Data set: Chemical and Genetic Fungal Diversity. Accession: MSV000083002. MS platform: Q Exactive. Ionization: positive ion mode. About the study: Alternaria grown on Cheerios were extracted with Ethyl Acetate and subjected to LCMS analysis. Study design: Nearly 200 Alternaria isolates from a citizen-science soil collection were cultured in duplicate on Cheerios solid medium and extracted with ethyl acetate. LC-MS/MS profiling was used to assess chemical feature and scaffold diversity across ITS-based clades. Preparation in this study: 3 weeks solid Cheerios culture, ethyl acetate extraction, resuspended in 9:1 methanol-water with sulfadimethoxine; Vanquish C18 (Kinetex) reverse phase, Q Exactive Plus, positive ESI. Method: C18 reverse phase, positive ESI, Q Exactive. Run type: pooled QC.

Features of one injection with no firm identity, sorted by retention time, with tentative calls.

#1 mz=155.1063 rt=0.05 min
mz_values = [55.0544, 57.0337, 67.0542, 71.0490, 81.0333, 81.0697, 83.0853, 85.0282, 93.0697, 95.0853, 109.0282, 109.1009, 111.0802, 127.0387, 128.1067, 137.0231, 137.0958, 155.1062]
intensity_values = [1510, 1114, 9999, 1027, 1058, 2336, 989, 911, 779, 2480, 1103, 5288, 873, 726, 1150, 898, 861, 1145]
ion = ["C4H7+", "C3H5O+", "C5H7+", "C4H7O+", "C5H5O+", "C6H9+", "C6H11+", "C4H5O2+", "C7H9+", "C7H11+", "", "C8H13+", "C7H11O+", "", "", "", "C9H13O+", "C9H15O2+ (precursor)"]
-> Ion C9H15O2+, likely [M+H]+ of C9H14O2; structure open.

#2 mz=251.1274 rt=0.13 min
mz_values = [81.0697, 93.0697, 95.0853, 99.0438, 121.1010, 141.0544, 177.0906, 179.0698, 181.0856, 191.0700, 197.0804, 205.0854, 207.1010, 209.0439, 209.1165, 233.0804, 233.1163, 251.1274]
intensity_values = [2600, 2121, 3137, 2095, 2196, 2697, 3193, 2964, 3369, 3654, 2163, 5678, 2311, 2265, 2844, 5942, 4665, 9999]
ion = ["C6H9+", "C7H9+", "C7H11+", "C5H7O2+", "C9H13+", "C7H9O3+", "C11H13O2+", "C10H11O3+", "C10H13O3+", "C11H11O3+", "C10H13O4+", "C12H13O3+", "C12H15O3+", "", "C12H17O3+", "", "C14H17O3+", "C14H19O4+ (precursor)"]
-> Ion C14H19O4+, likely [M+H]+ of C14H18O4; structure open.

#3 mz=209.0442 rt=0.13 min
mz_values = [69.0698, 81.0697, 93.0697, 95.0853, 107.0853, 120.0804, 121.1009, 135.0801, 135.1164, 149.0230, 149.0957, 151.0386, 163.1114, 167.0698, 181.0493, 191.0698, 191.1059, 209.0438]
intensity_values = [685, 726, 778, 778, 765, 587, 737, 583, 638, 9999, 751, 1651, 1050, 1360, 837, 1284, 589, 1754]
ion = ["", "", "C7H9+", "", "", "", "", "", "", "C8H5O3+", "", "C8H7O3+", "", "", "C9H9O4+", "", "", "C10H9O5+ (precursor)"]
-> Ion formula probably C10H9O5+.
Possible structures for C10H8O5 [M+H]+ (probability): methyl 2-(1,3-benzodioxol-5-yl)-2-oxoacetate, COC(=O)C(=O)c1ccc2c(c1)OCO2 20%; none of these 80%

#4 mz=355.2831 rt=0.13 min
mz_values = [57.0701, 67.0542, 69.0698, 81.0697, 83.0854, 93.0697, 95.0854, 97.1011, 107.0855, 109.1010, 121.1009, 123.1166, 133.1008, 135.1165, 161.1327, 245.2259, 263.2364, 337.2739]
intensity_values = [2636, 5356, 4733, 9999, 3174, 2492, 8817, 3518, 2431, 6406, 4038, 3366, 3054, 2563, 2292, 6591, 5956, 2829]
ion = ["C4H9+", "C5H7+", "C5H9+", "C6H9+", "C6H11+", "C7H9+", "C7H11+", "C7H13+", "C8H11+", "C8H13+", "C9H13+", "C9H15+", "C10H13+", "C10H15+", "C12H17+", "C18H29+", "C18H31O+", "C21H37O3+"]
-> Ion C21H39O4+, likely [M+H]+ of C21H38O4; structure open.

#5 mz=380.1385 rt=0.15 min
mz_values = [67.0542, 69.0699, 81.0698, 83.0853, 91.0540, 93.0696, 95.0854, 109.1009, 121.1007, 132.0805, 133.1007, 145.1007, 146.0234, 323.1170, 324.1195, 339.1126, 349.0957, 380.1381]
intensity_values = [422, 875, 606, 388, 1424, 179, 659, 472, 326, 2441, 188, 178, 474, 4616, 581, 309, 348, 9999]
ion = ["C5H7+", "", "C6H9+", "", "C7H7+ benzyl/tropylium", "", "", "", "", "C9H10N+", "", "", "", "C22H15N2O+", "", "C22H15N2O2+", "C23H13N2O2+", "C24H18N3O2+ (precursor)"]
-> [M+H]+ of C24H17N3O2, probably Benzomalvin B, CN1C(=O)c2ccccc2-n2c(nc3ccccc3c2=O)C1=Cc1ccccc1. Class: Pyrimidodiazepines.
Possible structures for C24H17N3O2 [M+H]+ (probability): Benzomalvin B, CN1C(=O)c2ccccc2-n2c(nc3ccccc3c2=O)C1=Cc1ccccc1 83%; none of these 17%

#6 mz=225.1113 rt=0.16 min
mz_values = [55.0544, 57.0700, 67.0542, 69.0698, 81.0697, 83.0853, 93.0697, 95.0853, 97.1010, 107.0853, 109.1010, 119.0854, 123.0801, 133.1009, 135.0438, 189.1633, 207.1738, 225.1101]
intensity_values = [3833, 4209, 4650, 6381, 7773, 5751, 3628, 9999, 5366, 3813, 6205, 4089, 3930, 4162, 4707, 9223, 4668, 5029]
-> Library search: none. Formula: undetermined. Neutral losses: C5H8O4 to 93.0697. By mass alone: 133.1009 C10H13+, 123.0801 C8H11O+, 119.0854 C9H11+, 109.1010 C8H13+, 107.0853 C8H11+, 97.1010 C7H13+, 95.0853 C7H11+, 93.0697 C7H9+, 83.0853 C6H11+, 81.0697 C6H9+, 69.0698 C5H9+, 67.0542 C5H7+, 57.0700 C4H9+, 55.0544 C4H7+.

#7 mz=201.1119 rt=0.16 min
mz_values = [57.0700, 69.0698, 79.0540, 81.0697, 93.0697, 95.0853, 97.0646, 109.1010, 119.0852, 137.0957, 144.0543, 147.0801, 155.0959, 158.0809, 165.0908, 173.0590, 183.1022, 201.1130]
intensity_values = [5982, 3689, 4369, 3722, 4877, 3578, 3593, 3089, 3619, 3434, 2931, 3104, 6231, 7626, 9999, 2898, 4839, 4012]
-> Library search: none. Formula: undetermined. Neutral losses: H2O to 183.1022, 2 H2O to 165.0908, CH2O2 + H2O to 137.0957, C5H8O4 to 69.0698. By mass alone: 158.0809 C7H12NO3+, 137.0957 C9H13O+, 109.1010 C8H13+, 97.0646 C6H9O+, 95.0853 C7H11+, 93.0697 C7H9+, 81.0697 C6H9+, 79.0540 C6H7+, 69.0698 C5H9+, 57.0700 C4H9+.

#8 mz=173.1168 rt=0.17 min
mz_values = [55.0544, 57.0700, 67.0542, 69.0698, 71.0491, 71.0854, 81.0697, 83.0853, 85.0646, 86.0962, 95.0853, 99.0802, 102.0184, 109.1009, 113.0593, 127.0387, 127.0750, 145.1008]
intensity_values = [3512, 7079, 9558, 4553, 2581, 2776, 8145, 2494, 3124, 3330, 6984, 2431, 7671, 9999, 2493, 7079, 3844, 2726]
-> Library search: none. Formula: undetermined. Neutral losses: C2H6O to 127.0750, CH2O2 + H2O to 109.1009. By mass alone: 127.0750 C7H11O2+, 113.0593 C6H9O2+, 109.1009 C8H13+, 99.0802 C6H11O+, 95.0853 C7H11+, 85.0646 C5H9O+, 83.0853 C6H11+, 81.0697 C6H9+, 71.0854 C5H11+, 71.0491 C4H7O+, 69.0698 C5H9+, 67.0542 C5H7+, 57.0700 C4H9+, 55.0544 C4H7+.

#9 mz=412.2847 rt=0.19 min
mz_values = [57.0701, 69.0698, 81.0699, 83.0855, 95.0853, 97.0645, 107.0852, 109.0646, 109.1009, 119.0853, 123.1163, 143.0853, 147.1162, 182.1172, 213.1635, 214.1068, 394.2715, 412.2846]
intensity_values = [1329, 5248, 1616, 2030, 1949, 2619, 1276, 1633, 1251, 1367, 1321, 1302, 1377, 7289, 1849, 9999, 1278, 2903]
ion = ["C4H9+", "C5H9+", "C6H9+", "C6H11+", "C7H11+", "C6H9O+", "C8H11+", "C7H9O+", "C8H13+", "C9H11+", "C9H15+", "C11H11+", "C11H15+", "C10H16NO2+", "C16H21+", "", "", "C26H38NO3+ (precursor)"]
-> Ion formula C26H38NO3+; adduct and structure open.

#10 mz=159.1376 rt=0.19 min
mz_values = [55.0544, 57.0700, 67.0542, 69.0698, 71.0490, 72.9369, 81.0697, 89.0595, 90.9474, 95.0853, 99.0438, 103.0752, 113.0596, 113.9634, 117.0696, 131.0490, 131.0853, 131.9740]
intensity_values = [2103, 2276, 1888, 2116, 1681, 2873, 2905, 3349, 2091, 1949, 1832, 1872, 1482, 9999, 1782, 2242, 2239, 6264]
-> Ion C9H19O2+, likely [M+H]+ of C9H18O2; structure open.

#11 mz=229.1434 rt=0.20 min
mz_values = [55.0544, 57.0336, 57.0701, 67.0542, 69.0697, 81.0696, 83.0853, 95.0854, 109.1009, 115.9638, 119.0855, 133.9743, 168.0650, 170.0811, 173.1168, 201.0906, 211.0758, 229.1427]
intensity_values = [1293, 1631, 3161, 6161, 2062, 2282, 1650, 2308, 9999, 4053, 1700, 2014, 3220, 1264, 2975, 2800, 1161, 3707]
ion = ["C4H7+", "C3H5O+", "C4H9+", "C5H7+", "C5H9+", "C6H9+", "C6H11+", "C7H11+", "C8H13+", "", "C9H11+", "", "", "", "C9H17O3+", "", "", "C12H21O4+ (precursor)"]
-> Ion C12H21O4+, likely [M+H]+ of C12H20O4; structure open.

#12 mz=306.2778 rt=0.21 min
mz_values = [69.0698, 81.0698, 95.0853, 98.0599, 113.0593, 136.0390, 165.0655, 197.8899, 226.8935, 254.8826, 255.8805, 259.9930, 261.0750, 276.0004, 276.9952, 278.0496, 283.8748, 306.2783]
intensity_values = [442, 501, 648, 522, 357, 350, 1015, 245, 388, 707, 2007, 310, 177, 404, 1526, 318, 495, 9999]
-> Ion formula probably C20H36NO+. This scan alone may not settle the call.

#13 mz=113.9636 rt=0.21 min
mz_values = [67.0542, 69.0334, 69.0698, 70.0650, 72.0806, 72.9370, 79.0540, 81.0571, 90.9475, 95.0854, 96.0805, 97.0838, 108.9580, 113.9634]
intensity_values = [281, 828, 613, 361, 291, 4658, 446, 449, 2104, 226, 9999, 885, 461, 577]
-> Likely iron adduct ion: FeC2H4NO+. This scan alone may not settle the call.

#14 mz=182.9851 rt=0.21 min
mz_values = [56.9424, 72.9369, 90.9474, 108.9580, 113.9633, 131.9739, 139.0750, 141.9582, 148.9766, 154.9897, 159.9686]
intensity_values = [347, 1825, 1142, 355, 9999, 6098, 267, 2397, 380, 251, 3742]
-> Reads as inorganic or metal-containing ion.

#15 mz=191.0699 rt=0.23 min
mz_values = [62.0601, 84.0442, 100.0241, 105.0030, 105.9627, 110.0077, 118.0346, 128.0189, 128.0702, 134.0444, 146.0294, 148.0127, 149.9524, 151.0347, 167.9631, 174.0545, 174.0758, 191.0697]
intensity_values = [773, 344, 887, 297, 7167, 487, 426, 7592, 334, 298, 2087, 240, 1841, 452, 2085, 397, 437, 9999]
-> Ion formula probably C11H11O3+. This scan alone may not settle the call. Much of the strong signal is not assigned to this ion.

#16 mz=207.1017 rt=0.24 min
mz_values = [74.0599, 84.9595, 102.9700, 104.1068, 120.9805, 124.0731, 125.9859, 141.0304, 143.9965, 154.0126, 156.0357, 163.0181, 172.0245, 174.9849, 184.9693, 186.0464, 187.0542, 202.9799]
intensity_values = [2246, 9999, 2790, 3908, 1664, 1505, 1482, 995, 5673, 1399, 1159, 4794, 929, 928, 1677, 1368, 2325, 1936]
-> Ion formula probably C12H15O3+. This scan alone may not settle the call. Much of the strong signal is not assigned to this ion.

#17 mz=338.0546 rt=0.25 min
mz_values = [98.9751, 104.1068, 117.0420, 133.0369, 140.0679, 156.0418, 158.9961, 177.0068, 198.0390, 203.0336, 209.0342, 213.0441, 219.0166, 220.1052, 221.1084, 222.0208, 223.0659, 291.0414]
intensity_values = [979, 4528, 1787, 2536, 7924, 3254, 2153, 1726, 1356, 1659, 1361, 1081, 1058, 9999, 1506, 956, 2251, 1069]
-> Reads as inorganic or metal-containing ion. This scan alone may not settle the call.

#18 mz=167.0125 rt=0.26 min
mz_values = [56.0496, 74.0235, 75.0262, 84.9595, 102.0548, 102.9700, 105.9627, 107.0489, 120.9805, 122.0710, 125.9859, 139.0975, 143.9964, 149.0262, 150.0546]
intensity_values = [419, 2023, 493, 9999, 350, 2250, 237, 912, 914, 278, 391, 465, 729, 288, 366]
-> Likely calcium adduct ion: CaC5H7N2O2+. This scan alone may not settle the call.

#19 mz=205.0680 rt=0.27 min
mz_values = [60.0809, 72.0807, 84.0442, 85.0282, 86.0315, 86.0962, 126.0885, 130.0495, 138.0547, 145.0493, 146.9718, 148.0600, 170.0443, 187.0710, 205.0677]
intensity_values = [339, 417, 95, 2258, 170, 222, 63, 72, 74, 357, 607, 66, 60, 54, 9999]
ion = ["", "", "", "C4H5O2+", "", "", "", "", "", "C6H9O4+", "", "", "", "", "C6H14NaO6+ (precursor)"]
-> Likely Mannitol, OCC(O)C(O)C(O)C(O)CO or a close isomer (C6H14O6, [M+Na]+). Class: Organooxygen compounds.
Possible structures for C6H14O6 [M+Na]+ (probability): Mannitol, OCC(O)C(O)C(O)C(O)CO 88%; none of these 12%

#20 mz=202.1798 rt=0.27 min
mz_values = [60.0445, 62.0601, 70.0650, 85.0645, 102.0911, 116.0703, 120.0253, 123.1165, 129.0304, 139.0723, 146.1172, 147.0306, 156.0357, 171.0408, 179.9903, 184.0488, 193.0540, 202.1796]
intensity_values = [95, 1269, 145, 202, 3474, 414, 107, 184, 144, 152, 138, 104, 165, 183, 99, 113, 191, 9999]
ion = ["", "C2H8NO+", "C4H8N+", "C5H9O+", "C5H12NO+", "C5H10NO2+", "", "C9H15+", "", "", "", "", "", "", "", "", "", "C11H24NO2+ (precursor)"]
-> [M+H]+ of C11H23NO2, probably 4-Hydroxy-1-(2-hydroxyethyl)-2,2,6,6-tetramethylpiperidine, CC1(C)CC(O)CC(C)(C)N1CCO. Class: Piperidines.
Possible structures for C11H23NO2 [M+H]+ (probability): 4-Hydroxy-1-(2-hydroxyethyl)-2,2,6,6-tetramethylpiperidine, CC1(C)CC(O)CC(C)(C)N1CCO 76%; 1-(2-hydroxyethyl)-2,2,5,6-tetramethylpiperidin-4-ol, CC1C(O)CC(C)(C)N(CCO)C1C 4%; 1-(2-hydroxyethyl)-2,2,5,5-tetramethylpiperidin-4-ol, CC1(C)CN(CCO)C(C)(C)CC1O 4%; none of these 16%

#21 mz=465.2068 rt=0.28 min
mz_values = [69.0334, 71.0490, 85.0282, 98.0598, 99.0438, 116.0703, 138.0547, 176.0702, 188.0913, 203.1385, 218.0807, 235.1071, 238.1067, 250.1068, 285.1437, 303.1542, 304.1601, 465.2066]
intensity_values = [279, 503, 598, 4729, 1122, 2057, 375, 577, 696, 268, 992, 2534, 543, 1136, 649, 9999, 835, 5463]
ion = ["", "C4H7O+", "C4H5O2+", "C5H8NO+", "C5H7O2+", "C5H10NO2+", "", "C10H10NO2+", "C8H14NO4+", "", "C12H12NO3+", "C12H15N2O3+", "C12H16NO4+", "C13H16NO4+", "C13H21N2O5+", "C13H23N2O6+", "", "C19H33N2O11+ (precursor)"]
-> [M+H]+ of C19H32N2O11; a weak lead is COC1=C(NC(CCC(N)=O)COC2OC(CO)C(O)C(O)C2O)CC(O)(CO)CC1=O or something close to it.
Possible structures for C19H32N2O11 [M+H]+ (probability): COC1=C(NC(CCC(N)=O)COC2OC(CO)C(O)C(O)C2O)CC(O)(CO)CC1=O 26%; COC1=C(NC(CCC(N)=O)COC2C(CO)OC(O)C(O)C2O)CC(O)(CO)CC1=O 13%; none of these 61%

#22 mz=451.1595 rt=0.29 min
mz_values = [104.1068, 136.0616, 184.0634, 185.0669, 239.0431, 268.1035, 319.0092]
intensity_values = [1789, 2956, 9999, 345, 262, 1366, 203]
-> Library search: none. Formula: undetermined. By mass alone: 136.0616 C5H6N5+, 104.1068 C5H14NO+. Commonly read as 136.0616 (protonated adenine), 104.1068 (choline), though other structures fit.

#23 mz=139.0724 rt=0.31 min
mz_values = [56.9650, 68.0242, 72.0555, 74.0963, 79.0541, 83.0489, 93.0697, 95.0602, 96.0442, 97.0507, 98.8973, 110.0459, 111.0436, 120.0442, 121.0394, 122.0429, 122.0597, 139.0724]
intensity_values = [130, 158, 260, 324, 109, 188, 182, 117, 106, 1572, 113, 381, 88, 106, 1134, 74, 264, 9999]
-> Ion formula probably C4H7N6+. May be an in-source fragment.

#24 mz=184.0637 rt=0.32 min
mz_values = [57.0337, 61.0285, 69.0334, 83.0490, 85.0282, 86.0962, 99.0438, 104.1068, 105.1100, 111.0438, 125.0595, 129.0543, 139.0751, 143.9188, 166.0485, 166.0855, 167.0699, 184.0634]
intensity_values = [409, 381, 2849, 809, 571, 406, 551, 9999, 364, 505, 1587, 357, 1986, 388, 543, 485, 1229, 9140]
ion = ["C3H5O+", "", "C4H5O+", "C5H7O+", "C4H5O2+", "C5H12N+", "C5H7O2+", "C5H14NO+", "", "", "", "", "", "", "", "", "", "C5H14NO4S+ (precursor)"]
-> [M+H]+ of C5H13NO4S; best candidate, uncertain: choline sulfate, C[N+](C)(C)CCOS(=O)(=O)[O-]. This scan alone may not settle the call.
Possible structures for C5H13NO4S [M+H]+ (probability): choline sulfate, C[N+](C)(C)CCOS(=O)(=O)[O-] 66%; none of these 34%

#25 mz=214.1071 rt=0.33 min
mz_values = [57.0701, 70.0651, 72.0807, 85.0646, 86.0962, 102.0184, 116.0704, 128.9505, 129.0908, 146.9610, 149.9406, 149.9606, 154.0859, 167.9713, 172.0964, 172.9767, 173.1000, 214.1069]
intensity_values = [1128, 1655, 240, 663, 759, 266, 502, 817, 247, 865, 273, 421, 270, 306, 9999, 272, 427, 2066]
ion = ["C4H9+", "C4H8N+", "", "C5H9O+", "C5H12N+", "", "C5H10NO2+", "", "", "", "", "", "", "", "C8H14NO3+", "", "", "C10H16NO4+ (precursor)"]
-> Ion C10H16NO4+, likely [M+H]+ of C10H15NO4; structure open.
